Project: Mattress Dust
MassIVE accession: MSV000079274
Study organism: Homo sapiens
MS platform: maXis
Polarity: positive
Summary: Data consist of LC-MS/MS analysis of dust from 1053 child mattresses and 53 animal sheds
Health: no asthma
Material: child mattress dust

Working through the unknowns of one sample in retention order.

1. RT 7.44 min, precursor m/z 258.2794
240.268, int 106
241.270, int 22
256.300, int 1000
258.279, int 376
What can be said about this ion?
C16H36NO+; most likely C16H35NO as [M+H]+. No structure assigned. Much of the strong signal is not assigned to this ion.

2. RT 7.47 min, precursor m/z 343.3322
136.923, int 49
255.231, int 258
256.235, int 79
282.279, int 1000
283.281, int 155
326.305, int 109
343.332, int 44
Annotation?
C20H43N2O2+; most likely C20H42N2O2 as [M+H]+. No structure assigned. Confidence 0.98.
Assigned peaks: 343.332 C20H43N2O2+ precursor | 326.305 C20H40NO2+ loss of NH3 | 282.279 C18H36NO+ loss of C2H7NO | 255.231 C16H31O2+ loss of C4H12N2
Ranked candidates for C20H42N2O2 [M+H]+: 0.30 N-[2-(2-hydroxyethylamino)ethyl]hexadecanamide, CCCCCCCCCCCCCCCC(=O)NCCNCCO | 0.09 CCCCCCCCCCCCCCCC(=O)N(CCN)CCO (in silico) | 0.61 not listed

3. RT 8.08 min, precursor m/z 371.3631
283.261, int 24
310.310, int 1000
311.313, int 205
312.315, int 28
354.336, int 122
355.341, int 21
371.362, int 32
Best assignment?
C22H47N2O2+; most likely C22H46N2O2 as [M+H]+. No structure assigned. Confidence 0.99.
Assigned peaks: 371.362 C22H47N2O2+ precursor | 354.336 C22H44NO2+ loss of NH3 | 310.310 C20H40NO+ loss of C2H7NO
Ranked candidates for C22H46N2O2 [M+H]+: 0.30 N-[2-(2-hydroxyethylamino)ethyl]octadecanamide, CCCCCCCCCCCCCCCCCC(=O)NCCNCCO | 0.03 N-(2-aminoethyl)-N-(2-hydroxyethyl)octadecanamide, CCCCCCCCCCCCCCCCCC(=O)N(CCN)CCO | 0.67 not listed

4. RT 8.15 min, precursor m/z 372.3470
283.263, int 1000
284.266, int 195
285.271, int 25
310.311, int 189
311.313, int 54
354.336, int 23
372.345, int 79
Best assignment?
C22H46NO3+; most likely C22H45NO3 as [M+H]+. No structure assigned. Confidence 0.82.
Assigned peaks: 372.345 C22H46NO3+ precursor | 310.311 C20H40NO+ loss of C2H6O2 | 283.263 C18H35O2+ loss of C4H11NO
Ranked candidates for C22H46NO3 [M]+: 0.11 2-hexadecanoyloxyethyl-(2-hydroxyethyl)-dimethylazanium, CCCCCCCCCCCCCCCC(=O)OCC[N+](C)(C)CCO | 0.89 not listed

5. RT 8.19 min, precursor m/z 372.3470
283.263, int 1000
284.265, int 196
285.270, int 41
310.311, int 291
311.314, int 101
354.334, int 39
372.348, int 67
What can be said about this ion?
C22H46NO3+; most likely C22H45NO3 as [M+H]+. No structure assigned. Confidence 0.82.
Assigned peaks: 372.348 C22H46NO3+ precursor | 310.311 C20H40NO+ loss of C2H6O2 | 283.263 C18H35O2+ loss of C4H11NO
Ranked candidates for C22H46NO3 [M]+: 0.11 2-hexadecanoyloxyethyl-(2-hydroxyethyl)-dimethylazanium, CCCCCCCCCCCCCCCC(=O)OCC[N+](C)(C)CCO | 0.89 not listed

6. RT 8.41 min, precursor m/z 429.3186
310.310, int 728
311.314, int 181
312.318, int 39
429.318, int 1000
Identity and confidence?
Tentative composition C22H46NaO6+. This ion alone may not settle the call.

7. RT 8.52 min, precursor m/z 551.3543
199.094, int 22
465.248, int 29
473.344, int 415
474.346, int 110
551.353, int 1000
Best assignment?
Tentative composition C29H52NaO8+.

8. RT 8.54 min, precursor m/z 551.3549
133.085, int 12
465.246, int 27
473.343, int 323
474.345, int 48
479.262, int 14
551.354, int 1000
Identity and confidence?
Tentative composition C29H52NaO8+.

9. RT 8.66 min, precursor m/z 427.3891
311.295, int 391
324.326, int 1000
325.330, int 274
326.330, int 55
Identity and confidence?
[M+H]+ of C25H50N2O3; a weak lead is carboxymethyl-dimethyl-[3-(octadecanoylamino)propyl]azanium, CCCCCCCCCCCCCCCCCC(=O)NCCC[N+](C)(C)CC(=O)[O-] or something close to it. Confidence 0.53.
Assigned peaks: 324.326 C21H42NO+ | 311.295 C20H39O2+
Ranked candidates for C25H50N2O3 [M+H]+: 0.53 carboxymethyl-dimethyl-[3-(octadecanoylamino)propyl]azanium, CCCCCCCCCCCCCCCCCC(=O)NCCC[N+](C)(C)CC(=O)[O-] | 0.47 not listed

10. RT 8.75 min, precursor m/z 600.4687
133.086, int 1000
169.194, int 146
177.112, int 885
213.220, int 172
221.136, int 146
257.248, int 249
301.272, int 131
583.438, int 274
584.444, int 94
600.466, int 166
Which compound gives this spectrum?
[M+NH4]+ of C30H62O10; a weak lead is Polidocanol, CCCCCCCCCCCCOCCOCCOCCOCCOCCOCCOCCOCCOCCO or something close to it. Confidence 0.58.
Assigned peaks: 600.466 C30H66NO10+ precursor | 583.438 C30H63O10+ loss of NH3 | 301.272 C18H37O3+ | 257.248 C16H33O2+ | 221.136 C10H21O5+ | 213.220 C14H29O+ | 169.194 C12H25+
Ranked candidates for C30H62O10 [M+NH4]+: 0.58 Polidocanol, CCCCCCCCCCCCOCCOCCOCCOCCOCCOCCOCCOCCOCCO | 0.42 not listed

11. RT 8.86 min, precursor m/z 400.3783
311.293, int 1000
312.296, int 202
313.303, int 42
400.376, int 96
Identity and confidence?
[M]+ of C24H50NO3; a weak lead is 2-hydroxyethyl-dimethyl-(2-octadecanoyloxyethyl)azanium, CCCCCCCCCCCCCCCCCC(=O)OCC[N+](C)(C)CCO or something close to it. Confidence 0.59.
Assigned peaks: 400.376 C24H50NO3+ precursor | 311.293 C20H39O2+ loss of C4H11NO
Ranked candidates for C24H50NO3 [M]+: 0.59 2-hydroxyethyl-dimethyl-(2-octadecanoyloxyethyl)azanium, CCCCCCCCCCCCCCCCCC(=O)OCC[N+](C)(C)CCO | 0.41 not listed

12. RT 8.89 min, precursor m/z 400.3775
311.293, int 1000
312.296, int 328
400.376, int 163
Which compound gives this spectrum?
[M]+ of C24H50NO3; a weak lead is 2-hydroxyethyl-dimethyl-(2-octadecanoyloxyethyl)azanium, CCCCCCCCCCCCCCCCCC(=O)OCC[N+](C)(C)CCO or something close to it. Confidence 0.59.
Assigned peaks: 400.376 C24H50NO3+ precursor | 311.293 C20H39O2+ loss of C4H11NO
Ranked candidates for C24H50NO3 [M]+: 0.59 2-hydroxyethyl-dimethyl-(2-octadecanoyloxyethyl)azanium, CCCCCCCCCCCCCCCCCC(=O)OCC[N+](C)(C)CCO | 0.41 not listed

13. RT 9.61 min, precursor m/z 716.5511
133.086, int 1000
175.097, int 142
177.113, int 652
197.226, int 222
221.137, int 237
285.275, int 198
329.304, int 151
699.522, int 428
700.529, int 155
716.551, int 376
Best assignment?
C36H78NO12+; most likely C36H74O12 as [M+NH4]+. No structure assigned. Confidence 0.87.
Assigned peaks: 716.551 C36H78NO12+ precursor | 699.522 C36H75O12+ loss of NH3 | 329.304 C20H41O3+ | 285.275 C18H37O2+ | 221.137 C10H21O5+ | 197.226 C14H29+ | 175.097 C8H15O4+
Ranked candidates for C36H74O12 [M+NH4]+: 0.43 CCCCCCCCCCCCCCOCCOCCOCCOCCOCCOCCOCCOCCOCCOCCOCCO | 0.57 not listed

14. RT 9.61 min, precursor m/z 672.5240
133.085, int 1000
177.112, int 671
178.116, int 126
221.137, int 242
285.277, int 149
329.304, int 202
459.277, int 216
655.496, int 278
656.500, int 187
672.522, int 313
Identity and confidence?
[M+NH4]+ of C34H70O11; a weak lead is CCCCCCCCCCCCCCOCCOCCOCCOCCOCCOCCOCCOCCOCCOCCO or something close to it. Likely class: Organooxygen compounds. Confidence 0.51.
Assigned peaks: 672.522 C34H74NO11+ precursor | 656.500 C33H70NO11+ loss of CH4 | 655.496 C34H71O11+ loss of NH3 | 459.277 C20H43O11+ | 329.304 C20H41O3+ | 285.277 C18H37O2+ | 221.137 C10H21O5+
Ranked candidates for C34H70O11 [M+NH4]+: 0.51 CCCCCCCCCCCCCCOCCOCCOCCOCCOCCOCCOCCOCCOCCOCCO | 0.49 not listed

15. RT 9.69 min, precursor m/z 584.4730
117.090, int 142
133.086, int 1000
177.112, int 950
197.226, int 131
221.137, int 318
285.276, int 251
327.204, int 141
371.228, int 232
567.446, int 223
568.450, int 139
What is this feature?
[M+NH4]+ of C30H62O9; a weak lead is CCCCCCCCCCCCCCOCCOCCOCCOCCOCCOCCOCCOCCO or something close to it. Confidence 0.52.
Assigned peaks: 567.446 C30H63O9+ loss of NH3 | 371.228 C16H35O9+ | 327.204 C14H31O8+ | 285.276 C18H37O2+ | 221.137 C10H21O5+ | 197.226 C14H29+ | 117.090 C6H13O2+
Ranked candidates for C30H62O9 [M+NH4]+: 0.52 CCCCCCCCCCCCCCOCCOCCOCCOCCOCCOCCOCCOCCO | 0.48 not listed

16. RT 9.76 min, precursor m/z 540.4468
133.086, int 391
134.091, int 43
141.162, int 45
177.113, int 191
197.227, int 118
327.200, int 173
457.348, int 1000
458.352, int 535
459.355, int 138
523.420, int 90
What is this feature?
C28H62NO8+; most likely C28H58O8 as [M+NH4]+. No structure assigned. Much of the strong signal is not assigned to this ion.

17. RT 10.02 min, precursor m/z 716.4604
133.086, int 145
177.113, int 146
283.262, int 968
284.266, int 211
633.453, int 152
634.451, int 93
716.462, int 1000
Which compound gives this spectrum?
[M+NH4]+ of C34H66O12S; a weak lead is CCCCCCCCC=CCCCCCCCCOCCOCCOCCOCCOCCOCCOCCOC(=O)CS(=O)(=O)O or something close to it. A better scan would help confirm this. Confidence 0.69.
Assigned peaks: 716.462 C34H70NO12S+ precursor | 634.451 C33H64NO10+ loss of CH6O2S | 633.453 C34H65O10+ loss of H5NO2S | 283.262 C18H35O2+
Ranked candidates for C34H66O12S [M+NH4]+: 0.69 CCCCCCCCC=CCCCCCCCCOCCOCCOCCOCCOCCOCCOCCOC(=O)CS(=O)(=O)O | 0.31 not listed

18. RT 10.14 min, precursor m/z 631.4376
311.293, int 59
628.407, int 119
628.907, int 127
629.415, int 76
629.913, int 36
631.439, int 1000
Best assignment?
Tentative composition C32H64NaO10+.

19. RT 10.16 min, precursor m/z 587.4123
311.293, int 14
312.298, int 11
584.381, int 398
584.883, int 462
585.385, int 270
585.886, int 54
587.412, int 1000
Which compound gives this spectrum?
Tentative composition C30H60NaO9+. This ion alone may not settle the call. Much of the strong signal is not assigned to this ion.

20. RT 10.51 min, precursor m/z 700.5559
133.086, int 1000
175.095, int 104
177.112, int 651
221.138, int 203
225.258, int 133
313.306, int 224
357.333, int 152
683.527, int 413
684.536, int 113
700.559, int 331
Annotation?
C36H78NO11+; most likely C36H74O11 as [M+NH4]+. No structure assigned. A better scan would help confirm this. Confidence 0.80.
Assigned peaks: 700.559 C36H78NO11+ precursor | 683.527 C36H75O11+ loss of NH3 | 357.333 C22H45O3+ | 313.306 C20H41O2+ | 225.258 C16H33+ | 221.138 C10H21O5+ | 175.095 C8H15O4+
Ranked candidates for C36H74O11 [M+NH4]+: 0.32 CCCCCCCCCCCCCCCCOCCOCCOCCOCCOCCOCCOCCOCCOCCOCCO | 0.68 not listed

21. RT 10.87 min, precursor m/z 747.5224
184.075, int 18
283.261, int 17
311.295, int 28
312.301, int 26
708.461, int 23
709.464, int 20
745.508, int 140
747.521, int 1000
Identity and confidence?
Tentative composition C38H76NaO12+.

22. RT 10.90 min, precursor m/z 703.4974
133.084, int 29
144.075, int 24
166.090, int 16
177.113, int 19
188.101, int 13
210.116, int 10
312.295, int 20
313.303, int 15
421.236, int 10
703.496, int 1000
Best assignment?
Tentative composition C36H72NaO11+. This ion alone may not settle the call.

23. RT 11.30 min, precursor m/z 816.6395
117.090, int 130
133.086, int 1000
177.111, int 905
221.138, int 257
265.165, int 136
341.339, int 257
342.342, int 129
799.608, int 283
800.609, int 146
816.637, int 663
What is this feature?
[M+NH4]+ of C42H86O13; a weak lead is CCCCCCCCCCCCCCCCCCOCCOCCOCCOCCOCCOCCOCCOCCOCCOCCOCCOCCO or something close to it. Confidence 0.51.
Assigned peaks: 816.637 C42H90NO13+ precursor | 800.609 C41H86NO13+ loss of CH4 | 799.608 C42H87O13+ loss of NH3 | 341.339 C22H45O2+ | 265.165 C12H25O6+ | 221.138 C10H21O5+ | 117.090 C6H13O2+
Ranked candidates for C42H86O13 [M+NH4]+: 0.40 CCCCCCCCCCCCCCCCCCOCCOCCOCCOCCOCCOCCOCCOCCOCCOCCOCCOCCO | 0.03 CC(CCC(COCCOCCOCCOCCOCCOCCOCCOCCOCCOCCOCCOCCO)C(C)CC(C)(C)C)CC(C)(C)C | 0.57 not listed

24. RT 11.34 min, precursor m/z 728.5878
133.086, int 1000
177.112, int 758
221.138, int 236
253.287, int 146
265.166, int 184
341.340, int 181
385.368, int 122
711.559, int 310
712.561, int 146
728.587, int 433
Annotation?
[M+NH4]+ of C38H78O11; a weak lead is CCCCCCCCCCCCCCCCCCOCCOCCOCCOCCOCCOCCOCCOCCOCCOCCO or something close to it. A better scan would help confirm this. Confidence 0.51.
Assigned peaks: 728.587 C38H82NO11+ precursor | 711.559 C38H79O11+ loss of NH3 | 385.368 C24H49O3+ | 341.340 C22H45O2+ | 265.166 C12H25O6+ | 253.287 C18H37+
Ranked candidates for C38H78O11 [M+NH4]+: 0.31 CCCCCCCCCCCCCCCCCCOCCOCCOCCOCCOCCOCCOCCOCCOCCOCCO | 0.69 not listed

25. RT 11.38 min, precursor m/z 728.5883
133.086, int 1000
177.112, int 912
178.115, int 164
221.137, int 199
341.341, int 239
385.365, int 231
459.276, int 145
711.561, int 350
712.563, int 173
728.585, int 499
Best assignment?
[M+NH4]+ of C38H78O11; a weak lead is CCCCCCCCCCCCCCCCCCOCCOCCOCCOCCOCCOCCOCCOCCOCCOCCO or something close to it. A better scan would help confirm this. Confidence 0.51.
Assigned peaks: 728.585 C38H82NO11+ precursor | 711.561 C38H79O11+ loss of NH3 | 459.276 C20H43O11+ | 385.365 C24H49O3+ | 341.341 C22H45O2+
Ranked candidates for C38H78O11 [M+NH4]+: 0.31 CCCCCCCCCCCCCCCCCCOCCOCCOCCOCCOCCOCCOCCOCCOCCOCCO | 0.69 not listed

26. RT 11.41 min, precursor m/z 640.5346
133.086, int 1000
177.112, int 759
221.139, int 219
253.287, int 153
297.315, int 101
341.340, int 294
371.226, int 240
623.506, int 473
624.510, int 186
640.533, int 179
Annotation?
[M+NH4]+ of C34H70O9; a weak lead is CCCCCCCCCCCCCCCCCCOCCOCCOCCOCCOCCOCCOCCOCCO or something close to it. Confidence 0.52.
Assigned peaks: 640.533 C34H74NO9+ precursor | 623.506 C34H71O9+ loss of NH3 | 371.226 C16H35O9+ | 341.340 C22H45O2+ | 297.315 C20H41O+ | 253.287 C18H37+
Ranked candidates for C34H70O9 [M+NH4]+: 0.52 CCCCCCCCCCCCCCCCCCOCCOCCOCCOCCOCCOCCOCCOCCO | 0.48 not listed

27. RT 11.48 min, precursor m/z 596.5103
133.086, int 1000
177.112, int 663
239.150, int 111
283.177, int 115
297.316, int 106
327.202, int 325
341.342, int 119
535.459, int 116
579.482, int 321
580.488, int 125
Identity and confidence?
[M+NH4]+ of C32H66O8; a weak lead is CCCCCCCCCCCCCCCCCCOCCOCCOCCOCCOCCOCCOCCO or something close to it. Confidence 0.51.
Assigned peaks: 579.482 C32H67O8+ loss of NH3 | 535.459 C30H63O7+ loss of C2H7NO | 327.202 C14H31O8+ | 297.316 C20H41O+ | 239.150 C10H23O6+
Ranked candidates for C32H66O8 [M+NH4]+: 0.51 CCCCCCCCCCCCCCCCCCOCCOCCOCCOCCOCCOCCOCCO | 0.49 not listed

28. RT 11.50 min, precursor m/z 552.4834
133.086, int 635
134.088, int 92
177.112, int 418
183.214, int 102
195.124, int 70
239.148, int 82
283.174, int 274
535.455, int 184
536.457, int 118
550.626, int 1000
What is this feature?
C30H66NO7+; most likely C30H62O7 as [M+NH4]+. No structure assigned. Confidence 0.83.
Assigned peaks: 536.457 C29H62NO7+ loss of CH4 | 535.455 C30H63O7+ loss of NH3 | 283.174 C12H27O7+ | 239.148 C10H23O6+ | 195.124 C8H19O5+
Ranked candidates for C30H62O7 [M+NH4]+: 0.48 CCCCCCCCCCCCCCCCCCOCCOCCOCCOCCOCCOCCO | 0.52 not listed

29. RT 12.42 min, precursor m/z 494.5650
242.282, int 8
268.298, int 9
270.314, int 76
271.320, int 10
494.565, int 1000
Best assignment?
[M]+ of C34H72N; a weak lead is Dihexadecyldimethylammonium, CCCCCCCCCCCCCCCC[N+](C)(C)CCCCCCCCCCCCCCCC or something close to it. Confidence 0.65.
Assigned peaks: 494.565 C34H72N+ precursor | 270.314 C18H40N+ | 268.298 C18H38N+ | 242.282 C16H36N+
Ranked candidates for C34H72N [M]+: 0.65 Dihexadecyldimethylammonium, CCCCCCCCCCCCCCCC[N+](C)(C)CCCCCCCCCCCCCCCC | 0.35 not listed

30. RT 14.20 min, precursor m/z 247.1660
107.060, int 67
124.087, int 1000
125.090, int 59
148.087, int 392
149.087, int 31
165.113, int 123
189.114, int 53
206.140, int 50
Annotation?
Tentative composition C12H19N6+. Confidence 0.74.
Assigned peaks: 206.140 C10H16N5+ loss of C2H3N | 189.114 C10H13N4+ loss of C2H6N2 | 165.113 C8H13N4+ loss of C4H6N2 | 148.087 C8H10N3+ loss of C4H9N3 | 124.087 C6H10N3+ | 107.060 C6H7N2+

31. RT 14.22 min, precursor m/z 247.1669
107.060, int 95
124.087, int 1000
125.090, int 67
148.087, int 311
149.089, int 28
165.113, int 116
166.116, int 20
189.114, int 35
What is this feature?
Tentative composition C12H19N6+. Confidence 0.74.
Assigned peaks: 165.113 C8H13N4+ loss of C4H6N2 | 148.087 C8H10N3+ loss of C4H9N3 | 124.087 C6H10N3+ | 107.060 C6H7N2+
